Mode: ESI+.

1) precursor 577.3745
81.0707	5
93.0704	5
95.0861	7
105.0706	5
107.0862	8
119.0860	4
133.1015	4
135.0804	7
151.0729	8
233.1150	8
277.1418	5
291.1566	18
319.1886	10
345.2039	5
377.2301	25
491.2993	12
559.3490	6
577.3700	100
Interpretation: Fragments with one fitting formula: 135.0804 C9H11O+, 133.1015 C10H13+, 119.0860 C9H11+, 95.0861 C7H11+, 93.0704 C7H9+. Elutes at 11.3 min.

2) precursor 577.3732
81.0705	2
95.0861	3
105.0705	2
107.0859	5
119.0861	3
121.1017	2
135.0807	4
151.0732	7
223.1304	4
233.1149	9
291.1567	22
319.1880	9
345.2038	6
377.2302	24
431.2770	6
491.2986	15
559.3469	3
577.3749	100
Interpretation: Fragments with one fitting formula: 135.0807 C9H11O+, 121.1017 C9H13+, 119.0861 C9H11+, 107.0859 C8H11+, 95.0861 C7H11+. Elutes at 11.2 min.

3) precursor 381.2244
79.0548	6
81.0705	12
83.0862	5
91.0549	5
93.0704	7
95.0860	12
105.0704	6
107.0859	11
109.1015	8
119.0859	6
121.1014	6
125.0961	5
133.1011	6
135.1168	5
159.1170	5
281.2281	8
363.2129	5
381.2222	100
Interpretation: Fragments with one fitting formula: 159.1170 C12H15+, 135.1168 C10H15+, 133.1011 C10H13+, 125.0961 C8H13O+, 121.1014 C9H13+, 119.0859 C9H11+, 109.1015 C8H13+, 107.0859 C8H11+, 105.0704 C8H9+, 95.0860 C7H11+, 93.0704 C7H9+. Elutes at 11.1 min.

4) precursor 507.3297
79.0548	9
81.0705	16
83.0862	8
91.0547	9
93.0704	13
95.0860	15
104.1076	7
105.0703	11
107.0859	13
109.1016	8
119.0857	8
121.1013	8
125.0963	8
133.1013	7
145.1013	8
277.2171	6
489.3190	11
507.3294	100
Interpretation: Mass differences fit H2O to 489.3190. Fragments with one fitting formula: 145.1013 C11H13+, 133.1013 C10H13+, 125.0963 C8H13O+, 121.1013 C9H13+, 119.0857 C9H11+, 109.1016 C8H13+, 107.0859 C8H11+, 105.0703 C8H9+, 104.1076 C5H14NO+, 95.0860 C7H11+, 93.0704 C7H9+, 91.0547 C7H7+, 79.0548 C6H7+. Elutes at 11.4 min.

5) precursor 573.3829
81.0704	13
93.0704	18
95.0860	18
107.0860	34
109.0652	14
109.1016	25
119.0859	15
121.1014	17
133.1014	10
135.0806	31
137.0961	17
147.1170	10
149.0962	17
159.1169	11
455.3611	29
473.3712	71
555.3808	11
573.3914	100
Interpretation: Fragments with one fitting formula: 159.1169 C12H15+, 149.0962 C10H13O+, 147.1170 C11H15+, 137.0961 C9H13O+, 135.0806 C9H11O+, 133.1014 C10H13+, 121.1014 C9H13+, 119.0859 C9H11+, 109.1016 C8H13+, 109.0652 C7H9O+, 107.0860 C8H11+, 95.0860 C7H11+, 93.0704 C7H9+, 81.0704 C6H9+. Elutes at 11.1 min.

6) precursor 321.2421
81.0704	24	C6H9+
83.0860	13	C6H11+
93.0703	14	C7H9+
95.0859	26	C7H11+
105.0702	17	C8H9+
107.0858	23	C8H11+
109.1014	23	C8H13+
119.0857	22	C9H11+
121.1013	15	C9H13+
123.0806	14	C8H11O+
123.1169	14	C9H15+
133.1012	15	C10H13+
135.0804	15	C9H11O+
137.0961	13	C9H13O+
151.1116	15	C10H15O+
289.1795	100
303.2311	24
321.2416	19	C20H33O3+ precursor
Interpretation: Composition C20H33O3+; not identified further. Confidence 1.00. Elutes at 11.7 min.

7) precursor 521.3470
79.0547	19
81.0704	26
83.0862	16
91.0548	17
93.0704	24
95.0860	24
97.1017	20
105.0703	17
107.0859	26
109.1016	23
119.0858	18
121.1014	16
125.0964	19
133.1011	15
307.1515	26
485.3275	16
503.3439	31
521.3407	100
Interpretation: Mass differences fit 2 H2O to 485.3275. Fragments with one fitting formula: 133.1011 C10H13+, 125.0964 C8H13O+, 121.1014 C9H13+, 119.0858 C9H11+, 109.1016 C8H13+, 107.0859 C8H11+, 105.0703 C8H9+, 97.1017 C7H13+, 95.0860 C7H11+, 93.0704 C7H9+, 91.0548 C7H7+, 81.0704 C6H9+, 79.0547 C6H7+. Elutes at 11.7 min.

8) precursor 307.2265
79.0548	57	C6H7+
81.0705	100	C6H9+
91.0548	48	C7H7+
93.0704	86	C7H9+
95.0860	93	C7H11+
99.0809	52	C6H11O+
105.0703	68	C8H9+
107.0859	75	C8H11+
109.1015	58	C8H13+
119.0494	79	C8H7O+
119.0858	51	C9H11+
121.1014	60	C9H13+
133.1013	44	C10H13+
145.1012	54	C11H13+
263.2375	48	C18H31O+
277.2161	85	C18H29O2+
291.1960	51	C18H27O3+
291.2325	67
Interpretation: Tentatively the lipid MG 16:3 (C19H32O4, [M+H-H2O]+). Confidence 0.55. Elutes at 11.8 min.

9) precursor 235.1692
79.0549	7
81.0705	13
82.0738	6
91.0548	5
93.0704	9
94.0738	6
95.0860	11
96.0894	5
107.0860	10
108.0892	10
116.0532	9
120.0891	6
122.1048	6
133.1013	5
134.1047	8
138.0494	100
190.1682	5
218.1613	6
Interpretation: Likely formula C15H22O2 ([M+H]+, ion C15H23O2+). Some main peaks are unassigned, so the spectrum may be mixed. Elutes at 11.3 min.

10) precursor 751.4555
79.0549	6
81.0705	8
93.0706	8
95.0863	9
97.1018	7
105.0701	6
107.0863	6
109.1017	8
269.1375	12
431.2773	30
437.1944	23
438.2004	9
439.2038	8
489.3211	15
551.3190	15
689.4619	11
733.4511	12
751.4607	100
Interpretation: Fragments with one fitting formula: 109.1017 C8H13+, 105.0701 C8H9+. Elutes at 11.5 min.

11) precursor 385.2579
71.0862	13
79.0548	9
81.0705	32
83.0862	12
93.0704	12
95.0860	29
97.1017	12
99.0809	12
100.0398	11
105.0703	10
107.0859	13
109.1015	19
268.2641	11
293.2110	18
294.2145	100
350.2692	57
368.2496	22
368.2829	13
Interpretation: Tentative composition C21H37O6+. Another ion of the same compound would help confirm this. Some main peaks are unassigned, so the spectrum may be mixed. Elutes at 11.3 min.

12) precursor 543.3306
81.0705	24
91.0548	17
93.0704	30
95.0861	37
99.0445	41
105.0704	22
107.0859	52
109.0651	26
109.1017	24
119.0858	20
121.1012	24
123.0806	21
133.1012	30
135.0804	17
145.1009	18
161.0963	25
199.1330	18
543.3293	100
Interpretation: Fragments with one fitting formula: 145.1009 C11H13+, 135.0804 C9H11O+, 133.1012 C10H13+, 123.0806 C8H11O+, 121.1012 C9H13+, 119.0858 C9H11+, 109.1017 C8H13+, 109.0651 C7H9O+, 107.0859 C8H11+, 105.0704 C8H9+, 99.0445 C5H7O2+, 95.0861 C7H11+, 93.0704 C7H9+, 91.0548 C7H7+. Elutes at 11.5 min.

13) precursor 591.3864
81.0706	3	C6H9+
93.0705	3	C7H9+
95.0859	2	C7H11+
107.0859	4	C8H11+
135.0803	3	C9H11O+
151.0731	9	C7H12NaO2+
223.1304	3	C11H20NaO3+
233.1149	10	C12H18NaO3+
291.1566	23	C15H24NaO4+
333.2038	10	C18H30NaO4+
345.2036	16	C19H30NaO4+
391.2457	22	C21H36NaO5+
431.2768	8	C24H40NaO5+
445.2928	3	C25H42NaO5+
491.2980	13	C26H44NaO7+
505.3138	3	C27H46NaO7+
573.3762	3	C32H54NaO7+
591.3895	100	C32H56NaO8+ precursor
Interpretation: Likely formula C32H56O8 ([M+Na]+, ion C32H56NaO8+). A better scan would help confirm this. Confidence 0.80. Elutes at 11.5 min.

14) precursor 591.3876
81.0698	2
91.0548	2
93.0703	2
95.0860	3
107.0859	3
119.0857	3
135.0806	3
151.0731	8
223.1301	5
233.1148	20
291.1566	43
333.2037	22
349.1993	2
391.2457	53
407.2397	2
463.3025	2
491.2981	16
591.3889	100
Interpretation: Fragments with one fitting formula: 135.0806 C9H11O+, 119.0857 C9H11+, 107.0859 C8H11+, 95.0860 C7H11+. Tentative formulas, best first: C32H56NaO8+, score 0.10. Elutes at 11.2 min.

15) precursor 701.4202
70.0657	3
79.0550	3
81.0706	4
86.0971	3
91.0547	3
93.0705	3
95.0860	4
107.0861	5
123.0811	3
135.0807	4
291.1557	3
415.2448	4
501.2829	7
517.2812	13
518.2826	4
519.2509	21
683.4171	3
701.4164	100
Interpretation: Fragments with one fitting formula: 135.0807 C9H11O+, 107.0861 C8H11+, 95.0860 C7H11+, 91.0547 C7H7+. Elutes at 11.6 min.

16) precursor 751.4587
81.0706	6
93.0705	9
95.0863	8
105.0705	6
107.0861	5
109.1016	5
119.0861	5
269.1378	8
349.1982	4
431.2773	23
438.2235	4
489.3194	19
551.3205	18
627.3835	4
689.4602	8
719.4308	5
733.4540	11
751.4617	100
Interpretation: Fragments with one fitting formula: 119.0861 C9H11+, 109.1016 C8H13+, 107.0861 C8H11+. Elutes at 11.5 min.

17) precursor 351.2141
79.0548	6	C6H7+
81.0704	11	C6H9+
91.0547	4	C7H7+
93.0704	8	C7H9+
95.0860	8	C7H11+
105.0703	6	C8H9+
107.0859	7	C8H11+
109.1015	5	C8H13+
119.0858	6	C9H11+
121.1014	5	C9H13+
133.1013	5	C10H13+
147.1168	5	C11H15+
247.0865	8
259.2054	6	C18H27O+
263.0814	21
291.0763	10
323.1025	6
351.2143	100	C18H32NaO5+ precursor
Interpretation: Tentative composition C18H32NaO5+. The call may need more than this one scan. Confidence 0.60. Elutes at 11.1 min.

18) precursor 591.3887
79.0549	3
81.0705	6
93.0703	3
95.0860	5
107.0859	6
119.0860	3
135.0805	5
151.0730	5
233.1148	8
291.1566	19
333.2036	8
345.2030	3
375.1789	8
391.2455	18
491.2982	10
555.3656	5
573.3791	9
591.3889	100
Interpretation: Mass differences fit H2O to 573.3791. Fragments with one fitting formula: 135.0805 C9H11O+, 119.0860 C9H11+, 107.0859 C8H11+, 95.0860 C7H11+, 93.0703 C7H9+. Elutes at 11.4 min.

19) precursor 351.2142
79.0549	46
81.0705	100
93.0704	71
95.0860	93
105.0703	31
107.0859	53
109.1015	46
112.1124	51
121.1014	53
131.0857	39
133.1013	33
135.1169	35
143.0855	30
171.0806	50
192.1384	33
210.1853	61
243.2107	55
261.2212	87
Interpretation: Fragments with one fitting formula: 143.0855 C11H11+, 135.1169 C10H15+, 133.1013 C10H13+, 131.0857 C10H11+, 121.1014 C9H13+, 112.1124 C7H14N+, 109.1015 C8H13+, 107.0859 C8H11+, 105.0703 C8H9+, 95.0860 C7H11+, 93.0704 C7H9+. Elutes at 11.5 min.

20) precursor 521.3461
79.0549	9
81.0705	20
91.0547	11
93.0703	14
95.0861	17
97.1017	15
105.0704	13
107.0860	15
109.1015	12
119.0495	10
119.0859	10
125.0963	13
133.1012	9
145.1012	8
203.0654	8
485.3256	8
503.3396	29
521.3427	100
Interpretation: Mass differences fit 2 H2O to 485.3256. Fragments with one fitting formula: 145.1012 C11H13+, 133.1012 C10H13+, 125.0963 C8H13O+, 119.0859 C9H11+, 109.1015 C8H13+, 107.0860 C8H11+, 105.0704 C8H9+, 97.1017 C7H13+, 95.0861 C7H11+, 93.0703 C7H9+, 91.0547 C7H7+. Elutes at 11.7 min.

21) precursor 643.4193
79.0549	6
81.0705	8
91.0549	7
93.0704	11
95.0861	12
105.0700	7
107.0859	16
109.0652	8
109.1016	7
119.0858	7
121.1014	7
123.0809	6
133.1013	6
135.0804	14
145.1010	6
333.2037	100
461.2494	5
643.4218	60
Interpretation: Fragments with one fitting formula: 145.1010 C11H13+, 135.0804 C9H11O+, 133.1013 C10H13+, 123.0809 C8H11O+, 121.1014 C9H13+, 119.0858 C9H11+, 109.1016 C8H13+, 109.0652 C7H9O+, 107.0859 C8H11+, 105.0700 C8H9+, 95.0861 C7H11+, 93.0704 C7H9+. Elutes at 11.7 min.

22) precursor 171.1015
71.0498	3
81.0705	15	C6H9+
83.0861	9	C6H11+
85.0653	4
86.0970	4
91.0547	9	C7H7+
93.0704	4	C7H9+
95.0860	11	C7H11+
105.0703	6	C8H9+
109.1016	100	C8H13+
111.0807	3
117.0701	8	C9H9+
119.0858	8
131.0857	37
137.0962	3
143.0857	3
145.1012	12
158.1090	4
Interpretation: Likely formula C9H14O3 ([M+H]+, ion C9H15O3+). Confidence 0.83. Elutes at 11.4 min.

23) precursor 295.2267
79.0549	34	C6H7+
81.0705	90	C6H9+
83.0861	35	C6H11+
85.1018	30	C6H13+
93.0704	48	C7H9+
95.0860	81	C7H11+
97.1017	38	C7H13+
107.0859	41	C8H11+
109.1016	51	C8H13+
113.0964	30	C7H13O+
121.1014	33	C9H13+
123.1170	24	C9H15+
125.0963	21	C8H13O+
133.1013	23	C10H13+
135.1169	34	C10H15+
149.1327	22	C11H17+
261.2214	40
279.2314	100
Interpretation: Composition C18H31O3+; not identified further. Confidence 1.00. Elutes at 11.5 min.

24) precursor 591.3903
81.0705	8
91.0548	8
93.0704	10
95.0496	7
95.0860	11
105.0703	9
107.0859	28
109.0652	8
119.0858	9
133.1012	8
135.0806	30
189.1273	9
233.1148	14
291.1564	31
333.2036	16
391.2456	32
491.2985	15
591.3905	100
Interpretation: Fragments with one fitting formula: 135.0806 C9H11O+, 133.1012 C10H13+, 119.0858 C9H11+, 109.0652 C7H9O+, 107.0859 C8H11+, 105.0703 C8H9+, 95.0860 C7H11+, 95.0496 C6H7O+, 93.0704 C7H9+, 91.0548 C7H7+. Elutes at 11.3 min.

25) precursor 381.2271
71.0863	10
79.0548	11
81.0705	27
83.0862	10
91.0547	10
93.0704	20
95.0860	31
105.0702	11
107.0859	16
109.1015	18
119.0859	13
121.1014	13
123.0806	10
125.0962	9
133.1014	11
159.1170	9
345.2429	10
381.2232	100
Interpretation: Fragments with one fitting formula: 159.1170 C12H15+, 133.1014 C10H13+, 125.0962 C8H13O+, 123.0806 C8H11O+, 121.1014 C9H13+, 119.0859 C9H11+, 109.1015 C8H13+, 107.0859 C8H11+, 105.0702 C8H9+, 95.0860 C7H11+, 93.0704 C7H9+, 91.0547 C7H7+. Elutes at 11.4 min.

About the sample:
Organism or sample type: Streptomyces clavuligerus
Strain: ATCC 27064
Genotype: wild type
Project: Streptomyces clavuligerus Lab
